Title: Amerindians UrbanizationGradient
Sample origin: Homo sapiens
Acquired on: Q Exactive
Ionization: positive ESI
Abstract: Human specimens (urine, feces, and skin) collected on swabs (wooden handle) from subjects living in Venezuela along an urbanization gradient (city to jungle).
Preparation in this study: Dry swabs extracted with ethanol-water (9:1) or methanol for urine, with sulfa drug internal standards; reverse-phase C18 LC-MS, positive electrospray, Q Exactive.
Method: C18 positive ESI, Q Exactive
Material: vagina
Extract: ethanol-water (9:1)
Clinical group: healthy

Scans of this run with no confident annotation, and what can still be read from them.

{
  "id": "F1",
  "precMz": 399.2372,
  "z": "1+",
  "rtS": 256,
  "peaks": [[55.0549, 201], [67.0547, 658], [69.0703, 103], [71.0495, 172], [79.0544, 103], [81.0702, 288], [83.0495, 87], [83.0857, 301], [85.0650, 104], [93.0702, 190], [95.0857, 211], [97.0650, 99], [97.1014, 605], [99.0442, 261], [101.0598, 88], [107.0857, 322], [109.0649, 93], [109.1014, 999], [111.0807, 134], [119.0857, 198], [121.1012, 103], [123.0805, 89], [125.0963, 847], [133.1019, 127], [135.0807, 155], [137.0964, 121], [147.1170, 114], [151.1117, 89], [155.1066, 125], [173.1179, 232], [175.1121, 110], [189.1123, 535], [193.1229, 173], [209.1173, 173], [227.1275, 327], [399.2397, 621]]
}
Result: Ion C21H35O7+, likely [M+H]+ of C21H34O7; structure open. Estimated probability 0.87.
Annotated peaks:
  399.2397 = C21H35O7+ (precursor)
  227.1275 = C12H19O4+ (C9H16O3 lost)
  209.1173 = C12H17O3+ (C9H18O4 lost)
  193.1229 = C12H17O2+
  189.1123 = C9H17O4+
  175.1121 = C12H15O+
  173.1179 = C9H17O3+
  155.1066 = C9H15O2+
  151.1117 = C10H15O+
  147.1170 = C11H15+
  137.0964 = C9H13O+
  135.0807 = C9H11O+
  119.0857 = C9H11+
  111.0807 = C7H11O+
  109.1014 = C8H13+
  109.0649 = C7H9O+
  107.0857 = C8H11+
  101.0598 = C5H9O2+
  99.0442 = C5H7O2+
  97.1014 = C7H13+
  97.0650 = C6H9O+
  95.0857 = C7H11+
  93.0702 = C7H9+
  85.0650 = C5H9O+
  83.0857 = C6H11+
  83.0495 = C5H7O+
  81.0702 = C6H9+
  79.0544 = C6H7+
  71.0495 = C4H7O+
  69.0703 = C5H9+
  67.0547 = C5H7+
  55.0549 = C4H7+

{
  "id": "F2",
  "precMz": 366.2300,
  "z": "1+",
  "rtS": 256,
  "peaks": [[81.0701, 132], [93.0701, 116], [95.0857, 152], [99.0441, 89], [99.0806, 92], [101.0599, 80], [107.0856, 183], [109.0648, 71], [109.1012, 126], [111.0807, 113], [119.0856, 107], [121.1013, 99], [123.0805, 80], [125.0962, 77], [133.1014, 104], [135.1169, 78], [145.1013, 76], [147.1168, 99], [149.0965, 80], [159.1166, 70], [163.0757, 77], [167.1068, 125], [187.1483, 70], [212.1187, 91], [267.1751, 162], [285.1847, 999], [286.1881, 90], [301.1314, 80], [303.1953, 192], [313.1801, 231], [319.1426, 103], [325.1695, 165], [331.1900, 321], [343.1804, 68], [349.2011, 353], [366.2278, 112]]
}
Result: Small ions: 159.1166 C12H15+, 149.0965 C10H13O+, 147.1168 C11H15+, 145.1013 C11H13+, 135.1169 C10H15+, 119.0856 C9H11+, 111.0807 C7H11O+, 109.1012 C8H13+, 107.0856 C8H11+, 101.0599 C5H9O2+, 99.0806 C6H11O+, 95.0857 C7H11+, 93.0701 C7H9+, 81.0701 C6H9+. Formula: undetermined. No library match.

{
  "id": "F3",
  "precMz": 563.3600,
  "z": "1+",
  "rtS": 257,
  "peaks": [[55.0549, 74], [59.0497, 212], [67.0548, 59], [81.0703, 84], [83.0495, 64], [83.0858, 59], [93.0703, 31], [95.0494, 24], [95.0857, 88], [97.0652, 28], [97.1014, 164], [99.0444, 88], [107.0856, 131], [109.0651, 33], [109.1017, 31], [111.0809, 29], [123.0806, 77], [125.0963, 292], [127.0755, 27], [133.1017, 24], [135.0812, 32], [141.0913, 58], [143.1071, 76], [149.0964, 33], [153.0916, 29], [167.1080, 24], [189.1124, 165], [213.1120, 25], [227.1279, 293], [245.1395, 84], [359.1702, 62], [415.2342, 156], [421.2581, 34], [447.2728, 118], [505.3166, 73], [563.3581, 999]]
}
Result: Small ions: 149.0964 C10H13O+, 143.1071 C8H15O2+, 141.0913 C8H13O2+, 135.0812 C9H11O+, 127.0755 C7H11O2+, 111.0809 C7H11O+, 109.1017 C8H13+, 109.0651 C7H9O+, 107.0856 C8H11+, 99.0444 C5H7O2+, 97.1014 C7H13+, 97.0652 C6H9O+, 95.0857 C7H11+, 95.0494 C6H7O+, 93.0703 C7H9+, 83.0858 C6H11+, 83.0495 C5H7O+, 81.0703 C6H9+, 67.0548 C5H7+, 59.0497 C3H7O+, 55.0549 C4H7+. Formula candidates: C32H51O8+ (100% of fragment height). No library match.

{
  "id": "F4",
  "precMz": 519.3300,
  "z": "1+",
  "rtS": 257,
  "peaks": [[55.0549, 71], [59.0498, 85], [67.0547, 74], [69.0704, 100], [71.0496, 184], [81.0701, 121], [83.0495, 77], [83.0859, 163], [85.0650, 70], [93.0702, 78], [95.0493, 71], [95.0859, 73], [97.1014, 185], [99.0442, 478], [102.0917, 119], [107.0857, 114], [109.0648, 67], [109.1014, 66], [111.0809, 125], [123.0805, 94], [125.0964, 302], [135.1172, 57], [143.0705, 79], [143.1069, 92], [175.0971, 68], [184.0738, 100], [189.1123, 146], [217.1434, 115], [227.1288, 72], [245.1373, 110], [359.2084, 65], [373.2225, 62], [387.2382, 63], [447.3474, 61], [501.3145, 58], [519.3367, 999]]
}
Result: Small ions: 143.1069 C8H15O2+, 143.0705 C7H11O3+, 135.1172 C10H15+, 111.0809 C7H11O+, 109.1014 C8H13+, 107.0857 C8H11+, 102.0917 C5H12NO+, 99.0442 C5H7O2+, 97.1014 C7H13+, 95.0859 C7H11+, 95.0493 C6H7O+, 93.0702 C7H9+, 85.0650 C5H9O+, 83.0859 C6H11+, 83.0495 C5H7O+, 81.0701 C6H9+, 71.0496 C4H7O+, 69.0704 C5H9+, 67.0547 C5H7+, 59.0498 C3H7O+, 55.0549 C4H7+. Formula: undetermined. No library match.

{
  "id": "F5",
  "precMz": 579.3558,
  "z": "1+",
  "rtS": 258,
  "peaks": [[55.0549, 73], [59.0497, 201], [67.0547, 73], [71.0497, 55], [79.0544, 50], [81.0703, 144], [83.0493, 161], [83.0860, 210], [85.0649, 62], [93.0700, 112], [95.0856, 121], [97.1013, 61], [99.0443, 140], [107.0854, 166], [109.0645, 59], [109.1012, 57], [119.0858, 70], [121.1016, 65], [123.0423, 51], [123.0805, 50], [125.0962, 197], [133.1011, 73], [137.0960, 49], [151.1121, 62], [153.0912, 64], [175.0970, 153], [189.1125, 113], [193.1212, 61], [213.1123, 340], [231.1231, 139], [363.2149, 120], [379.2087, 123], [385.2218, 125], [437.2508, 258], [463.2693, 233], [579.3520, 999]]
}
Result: Small ions: 151.1121 C10H15O+, 119.0858 C9H11+, 109.1012 C8H13+, 107.0854 C8H11+, 99.0443 C5H7O2+, 97.1013 C7H13+, 95.0856 C7H11+, 93.0700 C7H9+, 85.0649 C5H9O+, 83.0860 C6H11+, 83.0493 C5H7O+, 81.0703 C6H9+, 79.0544 C6H7+, 71.0497 C4H7O+, 67.0547 C5H7+, 59.0497 C3H7O+, 55.0549 C4H7+. Formula: undetermined. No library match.

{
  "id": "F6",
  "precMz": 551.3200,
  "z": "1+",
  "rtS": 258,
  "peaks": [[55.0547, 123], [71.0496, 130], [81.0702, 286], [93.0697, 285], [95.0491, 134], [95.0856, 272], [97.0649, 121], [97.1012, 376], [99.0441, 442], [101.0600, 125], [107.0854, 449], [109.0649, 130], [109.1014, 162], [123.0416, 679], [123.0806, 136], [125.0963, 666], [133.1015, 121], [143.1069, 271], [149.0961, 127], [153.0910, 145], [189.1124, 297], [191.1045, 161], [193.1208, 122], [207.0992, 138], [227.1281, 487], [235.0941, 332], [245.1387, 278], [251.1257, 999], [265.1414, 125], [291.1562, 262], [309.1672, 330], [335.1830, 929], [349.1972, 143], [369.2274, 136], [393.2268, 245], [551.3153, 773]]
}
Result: Small ions: 143.1069 C8H15O2+, 109.1014 C8H13+, 109.0649 C7H9O+, 107.0854 C8H11+, 101.0600 C5H9O2+, 97.1012 C7H13+, 97.0649 C6H9O+, 95.0856 C7H11+, 93.0697 C7H9+, 81.0702 C6H9+, 71.0496 C4H7O+, 55.0547 C4H7+. Formula candidates: C28H48NaO9+ (100% of fragment height). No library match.

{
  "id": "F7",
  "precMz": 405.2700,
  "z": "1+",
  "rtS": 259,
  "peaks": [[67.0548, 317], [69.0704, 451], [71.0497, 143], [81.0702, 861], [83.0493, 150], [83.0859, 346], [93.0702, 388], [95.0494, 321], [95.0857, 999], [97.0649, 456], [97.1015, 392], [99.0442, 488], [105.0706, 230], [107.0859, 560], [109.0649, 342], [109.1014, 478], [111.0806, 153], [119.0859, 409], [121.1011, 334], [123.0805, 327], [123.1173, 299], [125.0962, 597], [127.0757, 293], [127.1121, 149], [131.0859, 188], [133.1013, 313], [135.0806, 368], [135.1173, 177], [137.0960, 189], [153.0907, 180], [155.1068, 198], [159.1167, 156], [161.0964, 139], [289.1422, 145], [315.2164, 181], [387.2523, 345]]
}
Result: Small ions: 159.1167 C12H15+, 155.1068 C9H15O2+, 135.1173 C10H15+, 135.0806 C9H11O+, 131.0859 C10H11+, 127.1121 C8H15O+, 127.0757 C7H11O2+, 123.1173 C9H15+, 119.0859 C9H11+, 111.0806 C7H11O+, 109.1014 C8H13+, 109.0649 C7H9O+, 107.0859 C8H11+, 105.0706 C8H9+, 99.0442 C5H7O2+, 97.1015 C7H13+, 97.0649 C6H9O+, 95.0857 C7H11+, 95.0494 C6H7O+, 93.0702 C7H9+, 83.0859 C6H11+, 83.0493 C5H7O+, 81.0702 C6H9+, 71.0497 C4H7O+, 69.0704 C5H9+, 67.0548 C5H7+. Formula candidates: C18H37N4O6+ (96% of fragment height). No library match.

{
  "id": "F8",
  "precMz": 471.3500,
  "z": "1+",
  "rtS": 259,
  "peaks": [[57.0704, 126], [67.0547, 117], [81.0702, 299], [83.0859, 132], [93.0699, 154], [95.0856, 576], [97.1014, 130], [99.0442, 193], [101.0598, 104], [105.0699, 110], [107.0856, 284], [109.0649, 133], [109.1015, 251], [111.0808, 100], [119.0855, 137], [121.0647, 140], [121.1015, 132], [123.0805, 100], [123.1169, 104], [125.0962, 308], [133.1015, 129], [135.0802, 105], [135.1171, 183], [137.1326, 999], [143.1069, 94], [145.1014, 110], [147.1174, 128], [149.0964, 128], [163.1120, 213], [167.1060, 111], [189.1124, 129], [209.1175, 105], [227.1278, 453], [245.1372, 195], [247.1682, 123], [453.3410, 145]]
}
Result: Precursor loses H2O to 453.3410. Formula candidates: C27H51O4S+ (100% of fragment height). Top candidate: [M+H]+ of C27H50O4S. Assuming C27H51O4S+: fragment formulas: 453.3410 C27H49O3S+, 245.1372 C16H21S+, 227.1278 C12H19O4+, 209.1175 C12H17O3+, 189.1124 C9H17O4+, 167.1060 C10H15O2+, 163.1120 C11H15O+, 149.0964 C10H13O+, 147.1174 C11H15+, 145.1014 C11H13+, 143.1069 C8H15O2+, 137.1326 C10H17+, 135.1171 C10H15+, 135.0802 C9H11O+, 123.1169 C9H15+, 121.0647 C8H9O+, 119.0855 C9H11+, 111.0808 C7H11O+, 109.1015 C8H13+, 109.0649 C7H9O+, 107.0856 C8H11+, 105.0699 C8H9+, 101.0598 C5H9O2+, 99.0442 C5H7O2+, 97.1014 C7H13+, 95.0856 C7H11+, 93.0699 C7H9+, 83.0859 C6H11+, 81.0702 C6H9+, 67.0547 C5H7+, 57.0704 C4H9+. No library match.

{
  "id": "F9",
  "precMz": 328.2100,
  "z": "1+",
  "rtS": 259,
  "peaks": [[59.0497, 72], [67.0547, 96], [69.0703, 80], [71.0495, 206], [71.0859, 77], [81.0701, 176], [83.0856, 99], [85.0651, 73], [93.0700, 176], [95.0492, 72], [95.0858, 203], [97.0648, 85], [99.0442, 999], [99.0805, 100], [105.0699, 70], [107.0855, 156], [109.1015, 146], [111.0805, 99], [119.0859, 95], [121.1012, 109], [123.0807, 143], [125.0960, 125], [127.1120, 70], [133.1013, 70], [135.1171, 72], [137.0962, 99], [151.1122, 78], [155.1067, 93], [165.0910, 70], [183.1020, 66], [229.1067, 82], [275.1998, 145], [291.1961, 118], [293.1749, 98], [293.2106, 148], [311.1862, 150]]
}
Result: Tentative composition C17H30NO5+. Another ion of the same compound would help confirm this. Estimated probability 0.72.
Annotated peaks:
  311.1862 = C17H27O5+ (NH3 lost)
  293.1749 = C17H25O4+ (H2O + NH3 lost)
  229.1067 = C11H17O5+ (C6H13N lost)
  183.1020 = C10H15O3+ (C7H15NO2 lost)
  165.0910 = C10H13O2+ (C7H17NO3 lost)
  155.1067 = C9H15O2+ (C8H15NO3 lost)
  151.1122 = C10H15O+ (C7H15NO4 lost)
  137.0962 = C9H13O+ (C8H17NO4 lost)
  135.1171 = C10H15+ (C7H15NO5 lost)
  127.1120 = C8H15O+
  119.0859 = C9H11+
  111.0805 = C7H11O+
  109.1015 = C8H13+
  107.0855 = C8H11+
  105.0699 = C8H9+
  99.0805 = C6H11O+
  99.0442 = C5H7O2+
  97.0648 = C6H9O+
  95.0858 = C7H11+
  95.0492 = C6H7O+
  93.0700 = C7H9+
  85.0651 = C5H9O+
  83.0856 = C6H11+
  81.0701 = C6H9+
  71.0859 = C5H11+
  71.0495 = C4H7O+
  69.0703 = C5H9+
  67.0547 = C5H7+
  59.0497 = C3H7O+

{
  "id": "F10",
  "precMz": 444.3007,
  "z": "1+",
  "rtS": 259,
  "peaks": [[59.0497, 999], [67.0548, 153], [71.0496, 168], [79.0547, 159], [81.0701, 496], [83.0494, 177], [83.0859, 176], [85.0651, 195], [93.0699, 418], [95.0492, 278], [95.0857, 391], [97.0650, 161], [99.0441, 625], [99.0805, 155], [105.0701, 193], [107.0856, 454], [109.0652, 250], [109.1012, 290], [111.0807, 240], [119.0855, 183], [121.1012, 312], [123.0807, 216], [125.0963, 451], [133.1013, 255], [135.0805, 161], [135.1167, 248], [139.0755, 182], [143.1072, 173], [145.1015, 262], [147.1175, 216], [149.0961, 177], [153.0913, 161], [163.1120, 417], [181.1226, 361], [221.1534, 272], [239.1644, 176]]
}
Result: Small ions: 163.1120 C11H15O+, 147.1175 C11H15+, 145.1015 C11H13+, 143.1072 C8H15O2+, 135.1167 C10H15+, 119.0855 C9H11+, 111.0807 C7H11O+, 109.1012 C8H13+, 109.0652 C7H9O+, 107.0856 C8H11+, 105.0701 C8H9+, 99.0805 C6H11O+, 99.0441 C5H7O2+, 97.0650 C6H9O+, 95.0857 C7H11+, 95.0492 C6H7O+, 93.0699 C7H9+, 85.0651 C5H9O+, 83.0859 C6H11+, 83.0494 C5H7O+, 81.0701 C6H9+, 79.0547 C6H7+, 71.0496 C4H7O+, 67.0548 C5H7+, 59.0497 C3H7O+. Formula: undetermined. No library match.

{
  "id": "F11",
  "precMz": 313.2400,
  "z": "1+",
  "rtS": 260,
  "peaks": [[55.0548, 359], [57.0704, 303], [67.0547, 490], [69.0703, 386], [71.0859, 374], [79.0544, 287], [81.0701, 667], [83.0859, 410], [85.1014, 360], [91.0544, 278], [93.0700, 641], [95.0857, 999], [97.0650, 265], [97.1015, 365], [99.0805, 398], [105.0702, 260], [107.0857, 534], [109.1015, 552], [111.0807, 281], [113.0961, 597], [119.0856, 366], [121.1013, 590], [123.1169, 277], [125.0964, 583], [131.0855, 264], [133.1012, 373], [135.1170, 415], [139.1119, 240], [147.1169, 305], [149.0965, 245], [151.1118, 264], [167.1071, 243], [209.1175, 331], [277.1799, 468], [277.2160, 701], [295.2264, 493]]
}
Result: Small ions: 135.1170 C10H15+, 123.1169 C9H15+, 111.0807 C7H11O+, 109.1015 C8H13+, 107.0857 C8H11+, 105.0702 C8H9+, 99.0805 C6H11O+, 97.1015 C7H13+, 97.0650 C6H9O+, 95.0857 C7H11+, 93.0700 C7H9+, 91.0544 C7H7+, 85.1014 C6H13+, 83.0859 C6H11+, 81.0701 C6H9+, 79.0544 C6H7+, 71.0859 C5H11+, 69.0703 C5H9+, 67.0547 C5H7+, 57.0704 C4H9+, 55.0548 C4H7+. Often a marker: 91.0544 (benzyl or tropylium); isomers are possible. Formula: undetermined. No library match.

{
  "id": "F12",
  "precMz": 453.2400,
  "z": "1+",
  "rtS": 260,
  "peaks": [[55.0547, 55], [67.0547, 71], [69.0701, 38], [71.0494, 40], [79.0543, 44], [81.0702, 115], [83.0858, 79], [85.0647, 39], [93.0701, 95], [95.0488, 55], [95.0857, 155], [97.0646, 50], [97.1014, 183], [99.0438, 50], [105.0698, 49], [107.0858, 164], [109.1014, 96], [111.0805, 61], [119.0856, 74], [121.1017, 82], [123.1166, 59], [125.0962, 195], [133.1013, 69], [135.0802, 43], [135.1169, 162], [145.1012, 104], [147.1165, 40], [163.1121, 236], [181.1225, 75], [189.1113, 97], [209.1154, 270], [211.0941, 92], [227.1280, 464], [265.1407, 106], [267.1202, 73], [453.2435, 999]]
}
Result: Tentative composition C26H38KO4+. Another ion of the same compound would help confirm this. Estimated probability 0.70.
Annotated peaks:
  453.2435 = C26H38KO4+ (precursor)
  227.1280 = C12H19O4+
  181.1225 = C11H17O2+
  163.1121 = C11H15O+
  147.1165 = C11H15+
  145.1012 = C11H13+
  135.1169 = C10H15+
  135.0802 = C9H11O+
  123.1166 = C9H15+
  119.0856 = C9H11+
  111.0805 = C7H11O+
  109.1014 = C8H13+
  107.0858 = C8H11+
  105.0698 = C8H9+
  99.0438 = C5H7O2+
  97.1014 = C7H13+
  97.0646 = C6H9O+
  95.0857 = C7H11+
  95.0488 = C6H7O+
  93.0701 = C7H9+
  85.0647 = C5H9O+
  83.0858 = C6H11+
  81.0702 = C6H9+
  79.0543 = C6H7+
  71.0494 = C4H7O+
  69.0701 = C5H9+
  67.0547 = C5H7+
  55.0547 = C4H7+

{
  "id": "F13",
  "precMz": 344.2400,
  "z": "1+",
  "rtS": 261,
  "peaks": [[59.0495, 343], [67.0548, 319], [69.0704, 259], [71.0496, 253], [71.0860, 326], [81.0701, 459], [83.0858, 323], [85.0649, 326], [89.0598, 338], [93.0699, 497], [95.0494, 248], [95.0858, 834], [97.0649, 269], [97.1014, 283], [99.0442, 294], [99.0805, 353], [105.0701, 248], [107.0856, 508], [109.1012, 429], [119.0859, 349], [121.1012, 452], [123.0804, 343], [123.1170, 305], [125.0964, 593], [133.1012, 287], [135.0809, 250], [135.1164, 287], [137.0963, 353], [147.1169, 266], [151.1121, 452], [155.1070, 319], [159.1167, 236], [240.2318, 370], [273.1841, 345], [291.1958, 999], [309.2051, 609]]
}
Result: Small ions: 159.1167 C12H15+, 147.1169 C11H15+, 137.0963 C9H13O+, 135.1164 C10H15+, 135.0809 C9H11O+, 123.1170 C9H15+, 119.0859 C9H11+, 109.1012 C8H13+, 107.0856 C8H11+, 105.0701 C8H9+, 99.0442 C5H7O2+, 97.1014 C7H13+, 97.0649 C6H9O+, 95.0858 C7H11+, 95.0494 C6H7O+, 93.0699 C7H9+, 89.0598 C4H9O2+, 85.0649 C5H9O+, 83.0858 C6H11+, 81.0701 C6H9+, 71.0860 C5H11+, 71.0496 C4H7O+, 69.0704 C5H9+, 67.0548 C5H7+, 59.0495 C3H7O+. Often a marker: 89.0598 (polyethylene glycol unit); isomers are possible. Formula: undetermined. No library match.

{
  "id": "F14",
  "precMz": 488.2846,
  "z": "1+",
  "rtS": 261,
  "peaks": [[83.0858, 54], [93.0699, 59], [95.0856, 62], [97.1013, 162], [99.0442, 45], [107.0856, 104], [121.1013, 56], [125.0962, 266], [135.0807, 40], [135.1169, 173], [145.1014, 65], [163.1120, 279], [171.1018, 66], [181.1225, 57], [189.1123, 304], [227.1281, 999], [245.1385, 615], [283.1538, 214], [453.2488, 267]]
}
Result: Ion C24H42NO9+, likely [M+NH4]+ of C24H38O9; structure open. Another ion of the same compound would help confirm this. Estimated probability 0.72.
Annotated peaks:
  453.2488 = C24H37O8+ (H2O + NH3 lost)
  283.1538 = C15H23O5+
  245.1385 = C12H21O5+
  227.1281 = C12H19O4+
  189.1123 = C9H17O4+
  181.1225 = C11H17O2+
  171.1018 = C9H15O3+
  163.1120 = C11H15O+
  145.1014 = C11H13+
  135.1169 = C10H15+
  135.0807 = C9H11O+
  107.0856 = C8H11+
  99.0442 = C5H7O2+
  97.1013 = C7H13+
  95.0856 = C7H11+
  93.0699 = C7H9+
  83.0858 = C6H11+

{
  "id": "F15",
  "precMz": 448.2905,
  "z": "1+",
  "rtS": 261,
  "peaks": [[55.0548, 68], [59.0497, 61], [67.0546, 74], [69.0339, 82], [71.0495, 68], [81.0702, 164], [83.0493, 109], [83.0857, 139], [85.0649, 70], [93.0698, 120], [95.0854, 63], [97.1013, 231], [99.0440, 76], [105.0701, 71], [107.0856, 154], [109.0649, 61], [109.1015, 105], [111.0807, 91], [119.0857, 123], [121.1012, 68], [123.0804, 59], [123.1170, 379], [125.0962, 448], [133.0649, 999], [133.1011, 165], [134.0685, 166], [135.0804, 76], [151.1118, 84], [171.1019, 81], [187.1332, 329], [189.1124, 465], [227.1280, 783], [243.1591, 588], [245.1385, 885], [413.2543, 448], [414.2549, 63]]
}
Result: Tentative composition C22H42NO8+.
Annotated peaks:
  413.2543 = C22H37O7+ (H2O + NH3 lost)
  245.1385 = C12H21O5+
  243.1591 = C13H23O4+
  227.1280 = C12H19O4+
  189.1124 = C9H17O4+
  187.1332 = C10H19O3+
  171.1019 = C9H15O3+
  151.1118 = C10H15O+
  135.0804 = C9H11O+
  133.0649 = C9H9O+
  123.1170 = C9H15+
  119.0857 = C9H11+
  111.0807 = C7H11O+
  109.1015 = C8H13+
  109.0649 = C7H9O+
  107.0856 = C8H11+
  105.0701 = C8H9+
  99.0440 = C5H7O2+
  97.1013 = C7H13+
  95.0854 = C7H11+
  93.0698 = C7H9+
  85.0649 = C5H9O+
  83.0857 = C6H11+
  83.0493 = C5H7O+
  81.0702 = C6H9+
  71.0495 = C4H7O+
  69.0339 = C4H5O+
  67.0546 = C5H7+
  59.0497 = C3H7O+
  55.0548 = C4H7+
